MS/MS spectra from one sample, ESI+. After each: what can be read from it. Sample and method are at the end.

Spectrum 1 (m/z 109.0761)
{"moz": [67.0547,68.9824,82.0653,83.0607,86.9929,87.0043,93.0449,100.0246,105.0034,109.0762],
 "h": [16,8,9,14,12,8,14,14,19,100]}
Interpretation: Likely formula C6H8N2 ([M+H]+, ion C6H9N2+). Retention 0.3 min.

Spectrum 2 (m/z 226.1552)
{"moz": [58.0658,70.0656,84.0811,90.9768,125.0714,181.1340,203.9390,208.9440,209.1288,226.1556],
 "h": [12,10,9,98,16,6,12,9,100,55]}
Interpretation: Likely formula C11H19N3O2 ([M+H]+, ion C11H20N3O2+). Retention 0.4 min.
Candidates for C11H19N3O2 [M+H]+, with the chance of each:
- NCCCCC1NC(=O)C2CCCN2C1=O 0.18
- not listed 0.82
Peak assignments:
- 58.0658 = C3H8N+
- 70.0656 = C4H8N+
- 84.0811 = C5H10N+
- 125.0714 = C6H9N2O+
- 181.1340 = C10H17N2O+ (loss of CH3NO)
- 209.1288 = C11H17N2O2+ (loss of NH3)
- 226.1556 = C11H20N3O2+ precursor

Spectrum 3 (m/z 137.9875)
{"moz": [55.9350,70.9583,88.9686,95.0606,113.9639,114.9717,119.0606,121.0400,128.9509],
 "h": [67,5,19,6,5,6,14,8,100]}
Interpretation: Likely inorganic or metal-containing ion. Retention 0.4 min.

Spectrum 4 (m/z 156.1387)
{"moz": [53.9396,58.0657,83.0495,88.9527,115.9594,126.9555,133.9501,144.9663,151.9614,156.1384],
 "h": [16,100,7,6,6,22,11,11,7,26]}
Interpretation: Tentatively Triacetonamine, CC1(C)CC(=O)CC(C)(C)N1 (C9H17NO, [M+H]+). Retention 0.8 min.
Candidates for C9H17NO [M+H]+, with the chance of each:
- Triacetonamine, CC1(C)CC(=O)CC(C)(C)N1 0.63
- 1-ethyl-2,2-dimethylpiperidin-4-one, CCN1CCC(=O)CC1(C)C 0.06
- 6-amino-2,6-dimethylhept-2-en-4-one, CC(C)=CC(=O)CC(C)(C)N 0.03
- 6-amino-2-methyloct-2-en-4-one, CCC(N)CC(=O)C=C(C)C 0.03
- not listed 0.25
Peak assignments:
- 58.0657 = C3H8N+ (loss of C6H10O)
- 83.0495 = C5H7O+ (loss of C4H11N)
- 156.1384 = C9H18NO+ precursor

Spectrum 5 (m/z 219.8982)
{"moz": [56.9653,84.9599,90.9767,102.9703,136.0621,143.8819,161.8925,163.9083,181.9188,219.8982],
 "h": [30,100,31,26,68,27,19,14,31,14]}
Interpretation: Likely inorganic or metal-containing ion. Retention 0.8 min.

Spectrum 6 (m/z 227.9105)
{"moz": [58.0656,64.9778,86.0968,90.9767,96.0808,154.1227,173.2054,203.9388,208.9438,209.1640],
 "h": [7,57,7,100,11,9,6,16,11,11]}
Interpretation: Likely inorganic or metal-containing ion. Retention 0.9 min.

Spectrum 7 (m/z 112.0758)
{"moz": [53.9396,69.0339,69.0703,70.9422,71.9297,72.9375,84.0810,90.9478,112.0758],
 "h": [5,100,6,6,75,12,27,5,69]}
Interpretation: Ion formula probably C6H10NO+. The call may need more than this one scan. Retention 1.4 min.
Candidates, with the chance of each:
- N-Vinyl-2-pyrrolidone, C=CN1CCCC1=O as [M+H]+ 0.30
- 1-(2-Hydroxyethyl)pyrrolidin-2-one, O=C1CCCN1CCO as [M+H-H2O]+ 0.04
- not listed 0.66
Peak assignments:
- 69.0339 = C4H5O+ (loss of C2H5N)
- 69.0703 = C5H9+ (loss of HNCO)
- 84.0810 = C5H10N+ (loss of CO)
- 112.0758 = C6H10NO+ precursor

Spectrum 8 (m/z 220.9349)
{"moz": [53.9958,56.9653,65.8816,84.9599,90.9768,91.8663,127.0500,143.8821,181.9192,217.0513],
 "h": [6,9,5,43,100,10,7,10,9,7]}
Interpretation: Likely inorganic or metal-containing ion. Retention 2.0 min.

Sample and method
Organism or sample type: Pseudomonas psychrophila
Instrument: Q Exactive
Preparation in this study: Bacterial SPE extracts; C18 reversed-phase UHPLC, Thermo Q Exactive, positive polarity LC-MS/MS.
Method: C18 RP, positive, Q Exactive
Title: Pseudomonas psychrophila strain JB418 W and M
